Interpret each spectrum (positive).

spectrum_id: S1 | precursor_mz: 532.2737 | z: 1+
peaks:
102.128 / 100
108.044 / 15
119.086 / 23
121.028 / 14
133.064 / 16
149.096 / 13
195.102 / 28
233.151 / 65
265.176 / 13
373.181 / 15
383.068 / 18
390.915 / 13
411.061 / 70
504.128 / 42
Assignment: Fragments with one fitting formula: 119.086 C9H11+, 102.128 C6H16N+. Formula: undetermined. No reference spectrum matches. Eluted at 8.7 min.

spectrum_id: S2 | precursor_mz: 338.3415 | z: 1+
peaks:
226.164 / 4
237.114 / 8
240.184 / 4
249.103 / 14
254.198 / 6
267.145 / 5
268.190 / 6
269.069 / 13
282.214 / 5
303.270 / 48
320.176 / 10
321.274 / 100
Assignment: The ion is C22H44NO+. A better scan would help confirm this. Some main peaks are unassigned, so the spectrum may be mixed. Eluted at 8.8 min.

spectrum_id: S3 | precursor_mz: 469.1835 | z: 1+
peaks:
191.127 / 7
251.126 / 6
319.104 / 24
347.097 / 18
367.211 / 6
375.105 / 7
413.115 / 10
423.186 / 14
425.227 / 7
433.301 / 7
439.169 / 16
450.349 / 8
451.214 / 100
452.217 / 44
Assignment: Ion formula probably C24H30NaO8+. A better scan would help confirm this. Some main peaks are unassigned, so the spectrum may be mixed. Eluted at 8.9 min.

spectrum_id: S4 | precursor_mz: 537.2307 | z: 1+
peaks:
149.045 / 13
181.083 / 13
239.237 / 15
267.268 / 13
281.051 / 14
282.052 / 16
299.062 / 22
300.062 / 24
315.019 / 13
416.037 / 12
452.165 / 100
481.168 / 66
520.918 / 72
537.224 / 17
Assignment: Losses from the precursor: C4H8 to 481.168. Formula: undetermined. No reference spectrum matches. Eluted at 8.9 min.

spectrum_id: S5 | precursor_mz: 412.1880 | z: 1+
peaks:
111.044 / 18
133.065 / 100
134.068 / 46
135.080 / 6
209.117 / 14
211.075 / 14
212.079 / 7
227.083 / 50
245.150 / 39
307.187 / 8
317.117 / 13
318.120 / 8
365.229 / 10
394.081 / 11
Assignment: [M+NH4]+ of C21H27ClO5, probably CC(C)(c1ccc(OCC(O)CO)cc1)c1ccc(OCC(O)CCl)cc1. Class: Benzene and substituted derivatives. Confidence 0.82. Eluted at 8.9 min.
Possible structures for C21H27ClO5 [M+NH4]+ (probability): 0.82 CC(C)(c1ccc(OCC(O)CO)cc1)c1ccc(OCC(O)CCl)cc1; 0.18 none of these
Assigned peaks: 317.117 = C18H20ClNO2+•; 227.083 = C12H16ClO2+ from *C(C)(C)c1ccc(OCC(O)CCl)cc1; 211.075 = C14H11O2+; 209.117 = C12H17O3+ from *C(C)(C)c1ccc(OCC(O)CO)cc1; 135.080 = C9H11O+; 133.065 = C9H9O+; 111.044 = C6H7O2+

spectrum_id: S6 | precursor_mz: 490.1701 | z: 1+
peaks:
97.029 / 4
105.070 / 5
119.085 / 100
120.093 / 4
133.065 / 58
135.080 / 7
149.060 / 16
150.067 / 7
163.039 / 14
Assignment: Ranked ion formulas (unconfirmed): C24H28NO10+ 0.90. Under C24H28NO10+: assigned ions: 163.039 C9H7O3+, 149.060 C9H9O2+, 135.080 C9H11O+, 133.065 C9H9O+, 119.085 C9H11+, 105.070 C8H9+, 97.029 C5H5O2+. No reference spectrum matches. Eluted at 9.0 min.

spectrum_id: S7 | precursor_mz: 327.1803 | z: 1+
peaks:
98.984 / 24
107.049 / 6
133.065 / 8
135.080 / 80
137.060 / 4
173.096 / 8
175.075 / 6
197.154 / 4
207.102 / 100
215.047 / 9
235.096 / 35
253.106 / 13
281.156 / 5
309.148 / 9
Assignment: Ion formula probably C17H27O6+. A better scan would help confirm this. Confidence 0.72. Eluted at 9.1 min.
Assigned peaks: 253.106 = C13H17O5+ loss of C4H10O; 207.102 = C12H15O3+; 197.154 = C12H21O2+; 175.075 = C11H11O2+; 173.096 = C12H13O+; 137.060 = C8H9O2+; 135.080 = C9H11O+; 133.065 = C9H9O+; 107.049 = C7H7O+

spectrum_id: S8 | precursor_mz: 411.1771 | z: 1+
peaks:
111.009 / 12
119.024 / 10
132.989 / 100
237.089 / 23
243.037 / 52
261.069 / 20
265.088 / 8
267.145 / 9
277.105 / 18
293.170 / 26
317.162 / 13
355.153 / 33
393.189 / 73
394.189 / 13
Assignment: Ion formula probably C22H28NaO6+. Eluted at 9.2 min.

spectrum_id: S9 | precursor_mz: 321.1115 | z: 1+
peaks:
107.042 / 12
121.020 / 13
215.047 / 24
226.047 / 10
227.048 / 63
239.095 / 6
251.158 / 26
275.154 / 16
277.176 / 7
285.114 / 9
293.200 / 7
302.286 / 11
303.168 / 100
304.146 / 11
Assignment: The ion is C20H17O4+. A better scan would help confirm this. Some main peaks are unassigned, so the spectrum may be mixed. Eluted at 9.3 min.

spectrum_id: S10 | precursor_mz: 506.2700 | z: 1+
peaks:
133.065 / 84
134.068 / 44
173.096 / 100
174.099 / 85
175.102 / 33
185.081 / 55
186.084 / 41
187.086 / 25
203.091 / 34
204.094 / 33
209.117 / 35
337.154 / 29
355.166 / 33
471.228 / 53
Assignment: Formula: undetermined. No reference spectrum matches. Eluted at 9.4 min.

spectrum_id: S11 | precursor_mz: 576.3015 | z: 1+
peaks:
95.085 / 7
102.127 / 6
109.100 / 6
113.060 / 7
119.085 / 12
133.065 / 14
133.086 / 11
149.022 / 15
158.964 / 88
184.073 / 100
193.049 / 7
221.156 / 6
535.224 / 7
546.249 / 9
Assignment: Fragments with one fitting formula: 119.085 C9H11+, 113.060 C6H9O2+, 95.085 C7H11+. Formula: undetermined. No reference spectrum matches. Eluted at 9.4 min.

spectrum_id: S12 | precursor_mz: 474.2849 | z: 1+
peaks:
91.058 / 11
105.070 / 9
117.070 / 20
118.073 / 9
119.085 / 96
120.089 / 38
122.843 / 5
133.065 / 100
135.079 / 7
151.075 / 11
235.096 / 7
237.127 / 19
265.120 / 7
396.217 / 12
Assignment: Fragments with one fitting formula: 119.085 C9H11+, 117.070 C9H9+, 105.070 C8H9+. Formula: undetermined. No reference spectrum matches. Eluted at 9.5 min.

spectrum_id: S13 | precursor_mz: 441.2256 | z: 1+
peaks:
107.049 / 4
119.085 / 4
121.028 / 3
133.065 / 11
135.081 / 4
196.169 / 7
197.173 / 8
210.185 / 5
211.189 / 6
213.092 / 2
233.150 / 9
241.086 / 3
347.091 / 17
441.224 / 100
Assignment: Ion formula probably C24H34NaO6+. A better scan would help confirm this. Confidence 0.69. Eluted at 9.6 min.
Assigned peaks: 441.224 = precursor; 241.086 = C15H13O3+; 233.150 = C13H22NaO2+; 213.092 = C14H13O2+; 135.081 = C9H11O+; 133.065 = C9H9O+; 121.028 = C7H5O2+; 119.085 = C9H11+; 107.049 = C7H7O+

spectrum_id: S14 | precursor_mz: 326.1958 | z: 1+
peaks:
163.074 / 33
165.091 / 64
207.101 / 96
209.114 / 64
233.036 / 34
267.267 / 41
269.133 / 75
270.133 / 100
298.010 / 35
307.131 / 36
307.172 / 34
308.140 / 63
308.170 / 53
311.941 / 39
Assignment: Ion formula probably C17H28NO5+. Eluted at 9.7 min.

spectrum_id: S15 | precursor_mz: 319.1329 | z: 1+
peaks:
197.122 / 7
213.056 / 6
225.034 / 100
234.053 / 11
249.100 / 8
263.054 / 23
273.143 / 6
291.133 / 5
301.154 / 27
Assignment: Ion formula probably C21H19O3+. A better scan would help confirm this. Some main peaks are unassigned, so the spectrum may be mixed. Eluted at 9.8 min.

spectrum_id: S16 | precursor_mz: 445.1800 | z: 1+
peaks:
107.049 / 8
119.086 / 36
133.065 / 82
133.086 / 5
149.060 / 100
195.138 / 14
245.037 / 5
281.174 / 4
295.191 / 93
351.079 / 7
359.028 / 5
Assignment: Fragments with one fitting formula: 119.086 C9H11+, 107.049 C7H7O+. Ranked ion formulas (unconfirmed): C19H29N2O10+ 0.24. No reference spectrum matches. Eluted at 9.8 min.

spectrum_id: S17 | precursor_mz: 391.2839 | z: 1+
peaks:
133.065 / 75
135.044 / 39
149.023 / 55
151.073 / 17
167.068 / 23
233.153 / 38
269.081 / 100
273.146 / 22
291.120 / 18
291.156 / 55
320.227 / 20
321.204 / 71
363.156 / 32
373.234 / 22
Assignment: Ion formula probably C24H39O4+. Eluted at 9.8 min.

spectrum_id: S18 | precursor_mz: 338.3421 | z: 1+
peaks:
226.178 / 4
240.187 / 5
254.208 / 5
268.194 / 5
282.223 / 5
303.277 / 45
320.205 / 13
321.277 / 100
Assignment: The ion is C22H44NO+. A better scan would help confirm this. Some main peaks are unassigned, so the spectrum may be mixed. Eluted at 9.9 min.

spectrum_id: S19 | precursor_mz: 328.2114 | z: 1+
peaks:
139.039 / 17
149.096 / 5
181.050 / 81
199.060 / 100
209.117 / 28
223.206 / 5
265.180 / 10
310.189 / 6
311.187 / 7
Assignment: Ion C17H30NO5+, likely [M+NH4]+ of C17H26O5; structure open. Confidence 0.86. Eluted at 10.1 min.
Assigned peaks: 311.187 = C17H27O5+ loss of NH3; 265.180 = C16H25O3+ loss of CH5NO2; 223.206 = C15H27O+; 209.117 = C12H17O3+; 199.060 = C9H11O5+; 149.096 = C10H13O+; 139.039 = C7H7O3+

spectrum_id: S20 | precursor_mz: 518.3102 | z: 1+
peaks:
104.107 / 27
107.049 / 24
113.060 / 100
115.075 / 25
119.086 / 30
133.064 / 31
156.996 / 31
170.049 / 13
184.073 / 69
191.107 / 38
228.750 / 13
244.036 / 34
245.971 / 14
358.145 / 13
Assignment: Fragments with one fitting formula: 119.086 C9H11+, 115.075 C6H11O2+, 113.060 C6H9O2+, 107.049 C7H7O+, 104.107 C5H14NO+. Commonly read as 104.107 (choline), though other structures fit. Formula: undetermined. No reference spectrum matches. Eluted at 10.2 min.

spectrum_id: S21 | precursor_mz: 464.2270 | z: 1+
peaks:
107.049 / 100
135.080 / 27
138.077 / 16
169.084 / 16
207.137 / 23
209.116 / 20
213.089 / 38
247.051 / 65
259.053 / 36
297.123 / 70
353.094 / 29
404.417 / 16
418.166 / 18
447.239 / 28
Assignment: Ion formula probably C24H34NO8+. This ion alone may not settle the call. Eluted at 10.2 min.

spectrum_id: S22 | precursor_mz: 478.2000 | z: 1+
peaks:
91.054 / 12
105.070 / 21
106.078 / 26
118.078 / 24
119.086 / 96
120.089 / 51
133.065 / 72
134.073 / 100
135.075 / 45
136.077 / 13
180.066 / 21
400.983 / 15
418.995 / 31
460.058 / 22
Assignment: Fragments with one fitting formula: 119.086 C9H11+, 105.070 C8H9+, 91.054 C7H7+. Formula: undetermined. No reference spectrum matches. Eluted at 10.3 min.

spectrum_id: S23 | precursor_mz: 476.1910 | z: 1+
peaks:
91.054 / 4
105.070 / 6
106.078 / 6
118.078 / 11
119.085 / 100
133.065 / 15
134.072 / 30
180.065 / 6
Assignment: Ion formula probably C24H30NO9+. A better scan would help confirm this. Confidence 0.75. Eluted at 10.3 min.
Assigned peaks: 180.065 = C9H10NO3+; 134.072 = C9H10O+•; 133.065 = C9H9O+; 119.085 = C9H11+; 118.078 = C9H10+•; 105.070 = C8H9+; 91.054 = C7H7+

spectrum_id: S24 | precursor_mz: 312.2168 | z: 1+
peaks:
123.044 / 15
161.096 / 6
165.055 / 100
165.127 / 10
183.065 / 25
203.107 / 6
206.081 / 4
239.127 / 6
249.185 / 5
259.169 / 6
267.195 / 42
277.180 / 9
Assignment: Ion C17H30NO4+, likely [M+NH4]+ of C17H26O4; structure open. Confidence 0.88. Eluted at 10.3 min.
Assigned peaks: 277.180 = C17H25O3+ loss of H2O + NH3; 267.195 = C16H27O3+ loss of CH3NO; 259.169 = C17H23O2+ loss of 2 H2O + NH3; 249.185 = C16H25O2+ loss of CH5NO2; 239.127 = C13H19O4+ loss of C4H11N; 183.065 = C9H11O4+; 165.127 = C11H17O+; 165.055 = C9H9O3+; 161.096 = C11H13O+; 123.044 = C7H7O2+

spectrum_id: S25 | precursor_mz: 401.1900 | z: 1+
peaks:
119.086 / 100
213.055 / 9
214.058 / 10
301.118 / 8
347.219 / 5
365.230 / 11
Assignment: Fragments with one fitting formula: 119.086 C9H11+. Ranked ion formulas (unconfirmed): C18H29N2O8+ 0.09. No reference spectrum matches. Eluted at 10.4 min.

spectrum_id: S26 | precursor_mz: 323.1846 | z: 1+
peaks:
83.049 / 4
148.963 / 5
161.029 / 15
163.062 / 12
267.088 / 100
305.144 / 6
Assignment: Ion formula probably C18H27O5+. A better scan would help confirm this. Some main peaks are unassigned, so the spectrum may be mixed. Eluted at 10.6 min.

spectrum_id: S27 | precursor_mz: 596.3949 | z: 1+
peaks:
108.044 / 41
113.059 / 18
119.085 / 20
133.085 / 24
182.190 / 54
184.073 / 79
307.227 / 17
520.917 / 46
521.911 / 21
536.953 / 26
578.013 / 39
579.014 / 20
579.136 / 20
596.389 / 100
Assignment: Fragments with one fitting formula: 119.085 C9H11+, 108.044 C6H6NO+. Formula: undetermined. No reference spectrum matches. Eluted at 10.7 min.

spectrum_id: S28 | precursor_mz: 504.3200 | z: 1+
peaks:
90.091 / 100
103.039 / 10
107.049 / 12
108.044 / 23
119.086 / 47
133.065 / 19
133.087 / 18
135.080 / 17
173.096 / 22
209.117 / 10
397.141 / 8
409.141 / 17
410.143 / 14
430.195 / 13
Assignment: Fragments with one fitting formula: 135.080 C9H11O+, 133.087 C6H13O3+, 119.086 C9H11+, 108.044 C6H6NO+, 103.039 C4H7O3+, 90.091 C4H12NO+. Commonly read as 133.087 (polyethylene glycol unit), though other structures fit. Formula: undetermined. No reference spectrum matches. Eluted at 10.7 min.

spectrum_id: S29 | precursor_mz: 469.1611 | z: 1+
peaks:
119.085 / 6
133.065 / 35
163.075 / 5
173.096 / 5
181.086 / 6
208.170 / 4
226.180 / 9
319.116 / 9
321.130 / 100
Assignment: Fragments with one fitting formula: 119.085 C9H11+. Ranked ion formulas (unconfirmed): C24H25N2O8+ 0.09. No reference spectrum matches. Eluted at 10.9 min.

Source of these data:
Organism: Homo sapiens
Instrument: LTQ Orbitrap Velos
Preparation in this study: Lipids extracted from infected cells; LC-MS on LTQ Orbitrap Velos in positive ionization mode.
Time: 48 h post-infection
Dose: MOI 5
Method: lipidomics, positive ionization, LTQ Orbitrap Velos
Material: cells
Treatment: icSARS-CoV delta ORF6 mutant infection
Strain: 2B4
Data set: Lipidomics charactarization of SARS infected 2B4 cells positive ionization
